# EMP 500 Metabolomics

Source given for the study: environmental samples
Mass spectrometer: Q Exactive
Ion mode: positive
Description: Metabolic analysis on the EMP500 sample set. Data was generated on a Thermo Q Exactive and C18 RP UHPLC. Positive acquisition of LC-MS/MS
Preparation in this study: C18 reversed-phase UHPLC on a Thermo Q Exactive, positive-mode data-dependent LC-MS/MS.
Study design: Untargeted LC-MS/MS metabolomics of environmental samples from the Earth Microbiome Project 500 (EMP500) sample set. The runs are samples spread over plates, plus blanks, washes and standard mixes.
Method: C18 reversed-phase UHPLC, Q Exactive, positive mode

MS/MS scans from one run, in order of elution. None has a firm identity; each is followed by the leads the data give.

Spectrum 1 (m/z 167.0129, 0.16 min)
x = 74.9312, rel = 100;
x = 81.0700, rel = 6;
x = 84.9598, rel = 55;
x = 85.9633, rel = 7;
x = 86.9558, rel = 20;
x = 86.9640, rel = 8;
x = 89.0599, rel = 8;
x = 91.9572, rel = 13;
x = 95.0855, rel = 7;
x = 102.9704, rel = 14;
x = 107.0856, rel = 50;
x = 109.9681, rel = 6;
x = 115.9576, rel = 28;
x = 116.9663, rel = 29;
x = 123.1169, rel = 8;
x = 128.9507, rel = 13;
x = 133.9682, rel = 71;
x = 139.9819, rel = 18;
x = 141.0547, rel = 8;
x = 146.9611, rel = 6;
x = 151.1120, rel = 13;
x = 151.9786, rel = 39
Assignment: Reads as inorganic or metal-containing ion. Confidence 0.80.

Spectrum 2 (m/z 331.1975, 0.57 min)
x = 70.0655, rel = 11, id = C4H8N+;
x = 72.0812, rel = 7, id = C4H10N+;
x = 84.0446, rel = 4;
x = 86.0966, rel = 100, id = C5H12N+;
x = 90.0551, rel = 7, id = C3H8NO2+;
x = 131.1181, rel = 12, id = C6H15N2O+;
x = 157.1338, rel = 8, id = C8H17N2O+;
x = 185.1290, rel = 3;
x = 185.1651, rel = 8, id = C10H21N2O+;
x = 200.1032, rel = 12, id = C8H14N3O3+;
x = 201.0872, rel = 14, id = C8H13N2O4+;
x = 215.1394, rel = 10, id = C10H19N2O3+;
x = 217.1187, rel = 6, id = C9H17N2O4+;
x = 218.1135, rel = 5, id = C8H16N3O4+;
x = 225.1236, rel = 6, id = C11H17N2O3+;
x = 242.1502, rel = 12, id = C11H20N3O3+ (C3H7NO2 lost);
x = 243.1336, rel = 5, id = C11H19N2O4+ (C3H8N2O lost)
Assignment: [M+H]+ of C14H26N4O5; a weak lead is Leu-Gln-Ala, CC(C)CC(N)C(=O)NC(CCC(N)=O)C(=O)NC(C)C(=O)O or something close to it. Confidence 0.50.

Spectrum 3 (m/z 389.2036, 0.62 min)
x = 70.0655, rel = 6, id = C4H8N+;
x = 72.0811, rel = 92, id = C4H10N+;
x = 74.0604, rel = 9, id = C3H8NO+;
x = 86.0966, rel = 100, id = C5H12N+;
x = 129.1023, rel = 5, id = C6H13N2O+;
x = 143.1181, rel = 57, id = C7H15N2O+;
x = 148.0606, rel = 18, id = C5H10NO4+;
x = 157.1338, rel = 46, id = C8H17N2O+;
x = 159.0768, rel = 5, id = C6H11N2O3+;
x = 171.1130, rel = 44, id = C8H15N2O2+;
x = 171.1492, rel = 6, id = C9H19N2O+;
x = 177.0873, rel = 10, id = C6H13N2O4+;
x = 185.1288, rel = 14, id = C9H17N2O2+;
x = 185.1649, rel = 20, id = C10H21N2O+;
x = 187.0715, rel = 7, id = C7H11N2O4+;
x = 191.1030, rel = 7, id = C7H15N2O4+;
x = 201.1236, rel = 9, id = C9H17N2O3+;
x = 205.0822, rel = 16, id = C7H13N2O5+;
x = 213.1600, rel = 9, id = C11H21N2O2+;
x = 219.0983, rel = 23, id = C8H15N2O5+;
x = 219.1338, rel = 19, id = C9H19N2O4+;
x = 242.1500, rel = 6, id = C11H20N3O3+
Assignment: Ion C16H29N4O7+, likely [M+H]+ of C16H28N4O7; structure open. Confidence 0.83.

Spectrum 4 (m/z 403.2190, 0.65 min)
x = 70.0655, rel = 11, id = C4H8N+;
x = 72.0811, rel = 52, id = C4H10N+;
x = 86.0966, rel = 100, id = C5H12N+;
x = 90.0551, rel = 8, id = C3H8NO2+;
x = 102.0551, rel = 7, id = C4H8NO2+;
x = 129.1024, rel = 4, id = C6H13N2O+;
x = 143.1181, rel = 5, id = C7H15N2O+;
x = 157.1338, rel = 9, id = C8H17N2O+;
x = 161.0924, rel = 12, id = C6H13N2O3+;
x = 171.1130, rel = 5, id = C8H15N2O2+;
x = 173.0924, rel = 4, id = C7H13N2O3+;
x = 185.1296, rel = 5, id = C9H17N2O2+;
x = 185.1651, rel = 35, id = C10H21N2O+;
x = 187.1080, rel = 5, id = C8H15N2O3+;
x = 191.0665, rel = 4;
x = 200.1032, rel = 4, id = C8H14N3O3+;
x = 201.0875, rel = 5, id = C8H13N2O4+;
x = 203.1030, rel = 5, id = C8H15N2O4+;
x = 213.1600, rel = 15, id = C11H21N2O2+;
x = 215.1395, rel = 28, id = C10H19N2O3+;
x = 219.0979, rel = 4;
x = 243.1340, rel = 25, id = C11H19N2O4+
Assignment: Best ion formula, uncertain: C17H31N4O7+. Confidence 0.53.

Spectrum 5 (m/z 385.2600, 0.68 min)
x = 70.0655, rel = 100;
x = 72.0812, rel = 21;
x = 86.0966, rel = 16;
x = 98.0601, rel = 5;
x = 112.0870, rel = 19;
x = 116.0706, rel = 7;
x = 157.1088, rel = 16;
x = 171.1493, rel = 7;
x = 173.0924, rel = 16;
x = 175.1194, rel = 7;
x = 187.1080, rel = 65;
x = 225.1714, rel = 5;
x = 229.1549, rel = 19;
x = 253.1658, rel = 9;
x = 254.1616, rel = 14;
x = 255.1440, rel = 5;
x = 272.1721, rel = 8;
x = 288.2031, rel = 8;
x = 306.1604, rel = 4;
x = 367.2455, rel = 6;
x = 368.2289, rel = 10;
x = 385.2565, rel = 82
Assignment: Low-mass fragments fit 116.0706 C5H10NO2+, 86.0966 C5H12N+, 72.0812 C4H10N+, 70.0655 C4H8N+. Possible markers: 86.0966 (leucine or isoleucine immonium), 70.0655 (proline immonium).

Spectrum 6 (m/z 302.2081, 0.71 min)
x = 72.0811, rel = 50, id = C4H10N+;
x = 86.0966, rel = 100, id = C5H12N+;
x = 87.0998, rel = 3;
x = 102.0914, rel = 25, id = C5H12NO+;
x = 123.1169, rel = 7, id = C9H15+;
x = 185.1650, rel = 68, id = C10H21N2O+;
x = 186.1685, rel = 4;
x = 189.1237, rel = 5, id = C8H17N2O3+;
x = 203.1393, rel = 7, id = C9H19N2O3+ (C5H9NO lost);
x = 213.1600, rel = 21, id = C11H21N2O2+ (C3H7NO2 lost)
Assignment: [M+H]+ of C14H27N3O4; a weak lead is Ile-Val-Ala, CCC(C)C(N)C(=O)NC(C(=O)NC(C)C(=O)O)C(C)C or something close to it. Class: Polypeptides. Confidence 0.51.
Structure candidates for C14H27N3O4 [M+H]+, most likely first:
Ile-Val-Ala, CCC(C)C(N)C(=O)NC(C(=O)NC(C)C(=O)O)C(C)C 0.24
Val-Ile-Ala, CCC(C)C(NC(=O)C(N)C(C)C)C(=O)NC(C)C(=O)O 0.04
Leu-Val-Ala, CC(C)CC(N)C(=O)NC(C(=O)NC(C)C(=O)O)C(C)C 0.03
something else 0.69

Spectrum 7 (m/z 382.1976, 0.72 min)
x = 70.0655, rel = 12, id = C4H8N+;
x = 72.0811, rel = 35, id = C4H10N+;
x = 74.0604, rel = 9, id = C3H8NO+;
x = 86.0966, rel = 20, id = C5H12N+;
x = 101.0710, rel = 4;
x = 120.0809, rel = 40, id = C8H10N+;
x = 128.1070, rel = 7, id = C7H14NO+;
x = 136.0759, rel = 100, id = C8H10NO+;
x = 137.0793, rel = 4;
x = 148.0606, rel = 4;
x = 173.1287, rel = 15, id = C8H17N2O2+;
x = 182.0814, rel = 7, id = C9H12NO3+;
x = 201.1234, rel = 15, id = C9H17N2O3+;
x = 207.1132, rel = 11, id = C11H15N2O2+;
x = 217.0803, rel = 4;
x = 221.1289, rel = 11, id = C12H17N2O2+;
x = 235.0919, rel = 4;
x = 235.1081, rel = 4;
x = 235.1443, rel = 40, id = C13H19N2O2+;
x = 249.1600, rel = 17, id = C14H21N2O2+;
x = 263.1388, rel = 10, id = C14H19N2O3+;
x = 283.1286, rel = 5, id = C13H19N2O5+ (C5H9NO lost)
Assignment: [M+H]+ of C18H27N3O6; a weak lead is Tyr-Thr-Val, CC(C)C(NC(=O)C(NC(=O)C(N)Cc1ccc(O)cc1)C(C)O)C(=O)O or something close to it. Confidence 0.50.

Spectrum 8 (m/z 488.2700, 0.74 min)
x = 70.0655, rel = 50, id = C4H8N+;
x = 72.0812, rel = 44, id = C4H10N+;
x = 84.0444, rel = 6, id = C4H6NO+;
x = 84.0811, rel = 8, id = C5H10N+;
x = 86.0966, rel = 100, id = C5H12N+;
x = 101.0714, rel = 6, id = C4H9N2O+;
x = 116.0707, rel = 34, id = C5H10NO2+;
x = 129.1025, rel = 17, id = C6H13N2O+;
x = 147.0762, rel = 8, id = C5H11N2O3+;
x = 155.0810, rel = 7, id = C7H11N2O2+;
x = 159.0762, rel = 6, id = C6H11N2O3+;
x = 185.1651, rel = 32, id = C10H21N2O+;
x = 187.0718, rel = 11, id = C7H11N2O4+;
x = 187.1074, rel = 7, id = C8H15N2O3+;
x = 199.1804, rel = 6, id = C11H23N2O+;
x = 201.1234, rel = 10, id = C9H17N2O3+;
x = 213.1600, rel = 24, id = C11H21N2O2+;
x = 229.1546, rel = 12, id = C11H21N2O3+;
x = 245.1135, rel = 9, id = C10H17N2O5+;
x = 262.1042, rel = 6, id = C9H16N3O6+;
x = 276.1180, rel = 8, id = C10H18N3O6+;
x = 373.1721, rel = 11, id = C15H25N4O7+
Assignment: Ion C21H38N5O8+, likely [M+H]+ of C21H37N5O8; structure open. Confidence 0.89.

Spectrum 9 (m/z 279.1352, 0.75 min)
x = 70.0655, rel = 97, id = C4H8N+;
x = 72.0812, rel = 39, id = C4H10N+;
x = 74.0604, rel = 34, id = C3H8NO+;
x = 84.0446, rel = 16, id = C4H6NO+;
x = 84.0810, rel = 22, id = C5H10N+;
x = 86.0967, rel = 77, id = C5H12N+;
x = 87.0555, rel = 25, id = C3H7N2O+;
x = 116.0708, rel = 100, id = C5H10NO2+;
x = 118.0501, rel = 15, id = C4H8NO3+;
x = 120.0810, rel = 56, id = C8H10N+;
x = 129.1024, rel = 30, id = C6H13N2O+;
x = 136.0759, rel = 87, id = C8H10NO+;
x = 141.1028, rel = 18, id = C7H13N2O+;
x = 166.0863, rel = 21, id = C9H12NO2+;
x = 169.1343, rel = 16;
x = 175.0871, rel = 36, id = C10H11N2O+;
x = 200.0708, rel = 51, id = C12H10NO2+ (C2H9NO2 lost);
x = 215.1397, rel = 61;
x = 221.0928, rel = 26, id = C11H13N2O3+ (C3H6O lost);
x = 232.1184, rel = 31;
x = 246.0762, rel = 35;
x = 279.1350, rel = 50, id = C14H19N2O4+ (precursor)
Assignment: Best ion formula, uncertain: C14H19N2O4+. A better scan would help confirm this. Confidence 0.66.
Structure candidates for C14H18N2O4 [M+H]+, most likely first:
NC(Cc1ccccc1)C(=O)N1CC(O)CC1C(=O)O 0.25
something else 0.75

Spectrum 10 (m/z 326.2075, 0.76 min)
x = 70.0655, rel = 98, id = C4H8N+;
x = 72.0812, rel = 3;
x = 86.0966, rel = 25, id = C5H12N+;
x = 98.0602, rel = 6, id = C5H8NO+;
x = 110.0714, rel = 5, id = C5H8N3+;
x = 116.0707, rel = 22, id = C5H10NO2+;
x = 120.0810, rel = 4;
x = 126.0551, rel = 4, id = C6H8NO2+;
x = 183.1495, rel = 31, id = C10H19N2O+;
x = 211.1445, rel = 34, id = C11H19N2O2+;
x = 213.1237, rel = 100, id = C10H17N2O3+;
x = 214.1274, rel = 5;
x = 326.2075, rel = 9, id = C16H28N3O4+ (precursor)
Assignment: [M+H]+ of C16H27N3O4; a weak lead is Ile-Pro-Pro, CCC(C)C(N)C(=O)N1CCCC1C(=O)N1CCCC1C(=O)O or something close to it. Class: Polypeptides. Confidence 0.57.
Structure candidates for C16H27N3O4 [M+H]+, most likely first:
Ile-Pro-Pro, CCC(C)C(N)C(=O)N1CCCC1C(=O)N1CCCC1C(=O)O 0.57
Leu-Pro-Pro, CC(C)CC(N)C(=O)N1CCCC1C(=O)N1CCCC1C(=O)O 0.13
something else 0.30

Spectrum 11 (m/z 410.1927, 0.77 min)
x = 70.0655, rel = 17, id = C4H8N+;
x = 72.0812, rel = 18, id = C4H10N+;
x = 86.0966, rel = 58, id = C5H12N+;
x = 102.0553, rel = 4, id = C4H8NO2+;
x = 120.0810, rel = 19, id = C8H10N+;
x = 136.0759, rel = 100, id = C8H10NO+;
x = 137.0793, rel = 5;
x = 165.0548, rel = 8, id = C9H9O3+;
x = 169.1339, rel = 5, id = C9H17N2O+;
x = 182.0818, rel = 16, id = C9H12NO3+;
x = 183.1131, rel = 13, id = C9H15N2O2+;
x = 185.0985, rel = 6;
x = 188.0709, rel = 18, id = C11H10NO2+;
x = 189.0743, rel = 4;
x = 197.1288, rel = 4, id = C10H17N2O2+;
x = 201.1237, rel = 18, id = C9H17N2O3+;
x = 205.0978, rel = 5, id = C11H13N2O2+;
x = 213.1236, rel = 7, id = C10H17N2O3+;
x = 229.1188, rel = 5, id = C10H17N2O4+;
x = 249.1601, rel = 53, id = C14H21N2O2+;
x = 250.1637, rel = 5;
x = 277.1546, rel = 11, id = C15H21N2O3+
Assignment: Ion C19H28N3O7+, likely [M+H]+ of C19H27N3O7; structure open. Class: Polypeptides. Confidence 0.96.
Structure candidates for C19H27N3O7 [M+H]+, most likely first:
Leu-Tyr-Asp, CC(C)CC(N)C(=O)NC(Cc1ccc(O)cc1)C(=O)NC(CC(=O)O)C(=O)O 0.25
Ile-Tyr-Asp, CCC(C)C(N)C(=O)NC(Cc1ccc(O)cc1)C(=O)NC(CC(=O)O)C(=O)O 0.06
something else 0.69

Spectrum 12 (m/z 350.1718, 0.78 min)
x = 70.0655, rel = 100, id = C4H8N+;
x = 86.0966, rel = 12, id = C5H12N+;
x = 116.0708, rel = 7, id = C5H10NO2+;
x = 120.0809, rel = 5, id = C8H10N+;
x = 132.1022, rel = 4;
x = 136.0759, rel = 8, id = C8H10NO+;
x = 138.0551, rel = 9, id = C7H8NO2+;
x = 141.1024, rel = 40, id = C7H13N2O+;
x = 146.0603, rel = 9, id = C9H8NO+;
x = 165.0552, rel = 3;
x = 169.0974, rel = 26, id = C8H13N2O2+;
x = 180.1023, rel = 6, id = C10H14NO2+;
x = 182.0815, rel = 5, id = C9H12NO3+;
x = 187.1080, rel = 3;
x = 208.0974, rel = 3;
x = 219.0794, rel = 4;
x = 237.0879, rel = 6, id = C11H13N2O4+;
x = 279.1339, rel = 51, id = C14H19N2O4+ (C3H5NO lost);
x = 280.1370, rel = 4;
x = 350.1722, rel = 12, id = C17H24N3O5+ (precursor)
Assignment: Likely Ala-Pro-Tyr, CC(N)C(=O)N1CCCC1C(=O)NC(Cc1ccc(O)cc1)C(=O)O or a close isomer (C17H23N3O5, [M+H]+). Confidence 0.72.
Structure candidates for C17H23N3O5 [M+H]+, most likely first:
Ala-Pro-Tyr, CC(N)C(=O)N1CCCC1C(=O)NC(Cc1ccc(O)cc1)C(=O)O 0.72
something else 0.28

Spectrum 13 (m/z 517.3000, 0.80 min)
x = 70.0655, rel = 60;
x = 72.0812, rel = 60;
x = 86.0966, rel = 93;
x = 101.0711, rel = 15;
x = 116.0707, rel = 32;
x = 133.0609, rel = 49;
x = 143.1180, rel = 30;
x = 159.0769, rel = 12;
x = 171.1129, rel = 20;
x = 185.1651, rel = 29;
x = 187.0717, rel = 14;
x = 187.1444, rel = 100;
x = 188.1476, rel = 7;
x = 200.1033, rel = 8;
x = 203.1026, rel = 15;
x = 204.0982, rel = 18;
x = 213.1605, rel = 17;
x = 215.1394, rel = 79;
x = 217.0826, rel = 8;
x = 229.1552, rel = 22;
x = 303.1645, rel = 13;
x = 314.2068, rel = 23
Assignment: Low-mass fragments fit 116.0707 C5H10NO2+, 101.0711 C4H9N2O+, 86.0966 C5H12N+, 72.0812 C4H10N+, 70.0655 C4H8N+. Possible markers: 86.0966 (leucine or isoleucine immonium), 70.0655 (proline immonium).

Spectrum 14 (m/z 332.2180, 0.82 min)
x = 72.0811, rel = 29, id = C4H10N+;
x = 86.0966, rel = 100, id = C5H12N+;
x = 185.1650, rel = 36, id = C10H21N2O+;
x = 187.1077, rel = 3;
x = 199.1806, rel = 18, id = C11H23N2O+;
x = 213.1600, rel = 13, id = C11H21N2O2+;
x = 215.1393, rel = 4;
x = 219.1348, rel = 3;
x = 227.1757, rel = 6, id = C12H23N2O2+
Assignment: Ion C15H30N3O5+, likely [M+H]+ of C15H29N3O5; structure open. Class: Polypeptides. Confidence 0.99.
Structure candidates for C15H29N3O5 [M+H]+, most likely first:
Ile-Ile-Ser, CCC(C)C(N)C(=O)NC(C(=O)NC(CO)C(=O)O)C(C)CC 0.09
Ile-Leu-Ser, CCC(C)C(N)C(=O)NC(CC(C)C)C(=O)NC(CO)C(=O)O 0.08
Leu-Ile-Ser, CCC(C)C(NC(=O)C(N)CC(C)C)C(=O)NC(CO)C(=O)O 0.07
Leu-Leu-Ser, CC(C)CC(N)C(=O)NC(CC(C)C)C(=O)NC(CO)C(=O)O 0.05
something else 0.71

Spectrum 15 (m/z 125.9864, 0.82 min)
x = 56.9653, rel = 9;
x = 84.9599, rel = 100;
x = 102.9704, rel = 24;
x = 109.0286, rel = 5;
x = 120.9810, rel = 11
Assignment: Reads as calcium adduct ion (CaC3H4NO2+). Confidence 0.65.

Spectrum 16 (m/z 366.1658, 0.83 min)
x = 70.0656, rel = 7, id = C4H8N+;
x = 72.0812, rel = 4;
x = 84.0447, rel = 3;
x = 86.0966, rel = 7, id = C5H12N+;
x = 102.0550, rel = 4;
x = 110.0715, rel = 8, id = C5H8N3+;
x = 116.0707, rel = 6, id = C5H10NO2+;
x = 120.0810, rel = 100, id = C8H10N+;
x = 121.0844, rel = 5;
x = 130.0502, rel = 5, id = C5H8NO3+;
x = 148.0607, rel = 26, id = C5H10NO4+;
x = 191.1182, rel = 39, id = C11H15N2O+;
x = 192.1021, rel = 3;
x = 219.0974, rel = 11, id = C8H15N2O5+;
x = 219.1137, rel = 17, id = C12H15N2O2+;
x = 223.1557, rel = 4;
x = 251.1505, rel = 4;
x = 366.1644, rel = 5, id = C17H24N3O6+ (precursor)
Assignment: [M+H]+ of C17H23N3O6; a weak lead is Ala-Phe-Glu, CC(N)C(=O)NC(Cc1ccccc1)C(=O)NC(CCC(=O)O)C(=O)O or something close to it. Confidence 0.51.
Structure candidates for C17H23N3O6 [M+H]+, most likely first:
Ala-Phe-Glu, CC(N)C(=O)NC(Cc1ccccc1)C(=O)NC(CCC(=O)O)C(=O)O 0.07
Phe-Ala-Glu, CC(NC(=O)C(N)Cc1ccccc1)C(=O)NC(CCC(=O)O)C(=O)O 0.07
something else 0.86

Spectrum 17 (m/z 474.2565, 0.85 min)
x = 70.0655, rel = 100, id = C4H8N+;
x = 72.0812, rel = 56, id = C4H10N+;
x = 86.0966, rel = 88, id = C5H12N+;
x = 101.0712, rel = 16, id = C4H9N2O+;
x = 116.0707, rel = 9, id = C5H10NO2+;
x = 129.0659, rel = 21, id = C5H9N2O2+;
x = 129.1024, rel = 29, id = C6H13N2O+;
x = 134.0451, rel = 13, id = C4H8NO4+;
x = 147.0765, rel = 8, id = C5H11N2O3+;
x = 171.1131, rel = 30, id = C8H15N2O2+;
x = 185.1652, rel = 50, id = C10H21N2O+;
x = 199.1081, rel = 36, id = C9H15N2O3+;
x = 203.1031, rel = 10, id = C8H15N2O4+;
x = 213.1601, rel = 21, id = C11H21N2O2+;
x = 215.1400, rel = 8, id = C10H19N2O3+;
x = 221.1132, rel = 12, id = C8H17N2O5+;
x = 229.1181, rel = 8, id = C10H17N2O4+;
x = 262.1029, rel = 12, id = C9H16N3O6+;
x = 270.1809, rel = 11, id = C13H24N3O3+;
x = 282.1451, rel = 11, id = C13H20N3O4+;
x = 300.1554, rel = 9, id = C13H22N3O5+;
x = 318.1663, rel = 49, id = C13H24N3O6+
Assignment: Best ion formula, uncertain: C20H36N5O8+. This spectrum alone may not be enough to confirm it. Confidence 0.63.

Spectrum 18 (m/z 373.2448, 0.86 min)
x = 70.0655, rel = 10, id = C4H8N+;
x = 72.0811, rel = 24, id = C4H10N+;
x = 84.0446, rel = 5, id = C4H6NO+;
x = 86.0966, rel = 100, id = C5H12N+;
x = 101.0711, rel = 3;
x = 116.0707, rel = 4;
x = 130.0501, rel = 29, id = C5H8NO3+;
x = 147.0766, rel = 53, id = C5H11N2O3+;
x = 161.0924, rel = 11, id = C6H13N2O3+;
x = 173.0923, rel = 5, id = C7H13N2O3+;
x = 185.1651, rel = 37, id = C10H21N2O+;
x = 199.1808, rel = 23, id = C11H23N2O+;
x = 213.1600, rel = 17, id = C11H21N2O2+;
x = 227.1759, rel = 6, id = C12H23N2O2+;
x = 260.1603, rel = 5, id = C11H22N3O4+
Assignment: [M+H]+ of C17H32N4O5; a weak lead is Ile-Ile-Gln, CCC(C)C(N)C(=O)NC(C(=O)NC(CCC(N)=O)C(=O)O)C(C)CC or something close to it. Confidence 0.52.
Structure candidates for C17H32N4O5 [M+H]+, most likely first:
Ile-Ile-Gln, CCC(C)C(N)C(=O)NC(C(=O)NC(CCC(N)=O)C(=O)O)C(C)CC 0.16
Ile-Leu-Gln, CCC(C)C(N)C(=O)NC(CC(C)C)C(=O)NC(CCC(N)=O)C(=O)O 0.05
Leu-Ile-Gln, CCC(C)C(NC(=O)C(N)CC(C)C)C(=O)NC(CCC(N)=O)C(=O)O 0.04
Leu-Leu-Gln, CC(C)CC(N)C(=O)NC(CC(C)C)C(=O)NC(CCC(N)=O)C(=O)O 0.04
something else 0.71

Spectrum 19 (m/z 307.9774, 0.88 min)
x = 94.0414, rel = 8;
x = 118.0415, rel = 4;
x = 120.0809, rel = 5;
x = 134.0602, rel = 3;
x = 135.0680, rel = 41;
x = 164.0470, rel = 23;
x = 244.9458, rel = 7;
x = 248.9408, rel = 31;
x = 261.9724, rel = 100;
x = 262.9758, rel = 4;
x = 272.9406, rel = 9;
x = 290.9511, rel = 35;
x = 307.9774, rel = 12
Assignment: Reads as metal adduct ion. Confidence 0.51.

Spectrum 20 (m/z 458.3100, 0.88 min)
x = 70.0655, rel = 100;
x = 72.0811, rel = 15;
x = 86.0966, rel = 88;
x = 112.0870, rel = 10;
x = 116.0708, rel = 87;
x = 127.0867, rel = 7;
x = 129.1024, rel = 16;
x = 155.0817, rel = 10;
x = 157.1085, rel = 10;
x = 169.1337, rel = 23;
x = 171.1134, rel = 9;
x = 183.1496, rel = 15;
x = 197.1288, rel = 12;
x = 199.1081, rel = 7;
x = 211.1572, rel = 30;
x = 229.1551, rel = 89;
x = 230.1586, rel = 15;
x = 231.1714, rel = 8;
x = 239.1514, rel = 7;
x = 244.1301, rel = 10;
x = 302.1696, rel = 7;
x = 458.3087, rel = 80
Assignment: Low-mass fragments fit 116.0708 C5H10NO2+, 86.0966 C5H12N+, 72.0811 C4H10N+, 70.0655 C4H8N+. Possible markers: 86.0966 (leucine or isoleucine immonium), 70.0655 (proline immonium).

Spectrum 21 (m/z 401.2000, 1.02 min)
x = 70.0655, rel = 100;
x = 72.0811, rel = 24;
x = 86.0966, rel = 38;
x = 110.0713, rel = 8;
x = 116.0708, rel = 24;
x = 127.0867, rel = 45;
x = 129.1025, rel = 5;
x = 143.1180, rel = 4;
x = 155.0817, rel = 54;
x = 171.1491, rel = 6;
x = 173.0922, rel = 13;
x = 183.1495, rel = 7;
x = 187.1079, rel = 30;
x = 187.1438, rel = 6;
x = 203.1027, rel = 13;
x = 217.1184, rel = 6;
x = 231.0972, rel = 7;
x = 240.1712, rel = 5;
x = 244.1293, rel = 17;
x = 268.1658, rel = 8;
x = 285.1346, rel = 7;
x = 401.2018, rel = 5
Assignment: Low-mass fragments fit 116.0708 C5H10NO2+, 86.0966 C5H12N+, 72.0811 C4H10N+, 70.0655 C4H8N+. Possible markers: 86.0966 (leucine or isoleucine immonium), 70.0655 (proline immonium).

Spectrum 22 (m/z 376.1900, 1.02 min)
x = 56.0500, rel = 7, id = C3H6N+;
x = 70.0655, rel = 47, id = C4H8N+;
x = 72.0811, rel = 30, id = C4H10N+;
x = 74.0603, rel = 8, id = C3H8NO+;
x = 84.0446, rel = 8, id = C4H6NO+;
x = 86.0966, rel = 100, id = C5H12N+;
x = 87.0998, rel = 12;
x = 102.0551, rel = 7, id = C4H8NO2+;
x = 116.0707, rel = 13, id = C5H10NO2+;
x = 132.1020, rel = 20, id = C6H14NO2+;
x = 136.0757, rel = 9, id = C8H10NO+;
x = 158.1176, rel = 9, id = C8H16NO2+;
x = 180.1020, rel = 38, id = C10H14NO2+;
x = 181.0613, rel = 9, id = C8H9N2O3+;
x = 187.1443, rel = 10, id = C9H19N2O2+;
x = 201.1233, rel = 7, id = C9H17N2O3+;
x = 213.1235, rel = 12, id = C10H17N2O3+;
x = 217.0820, rel = 9, id = C8H13N2O5+;
x = 229.1551, rel = 7, id = C11H21N2O3+;
x = 261.1261, rel = 16, id = C11H21N2O3S+;
x = 312.1923, rel = 9, id = C15H26N3O4+ (CH4OS lost);
x = 344.1927, rel = 7
Assignment: Ion C16H30N3O5S+, likely [M+H]+ of C16H29N3O5S; structure open. Confidence 0.73.
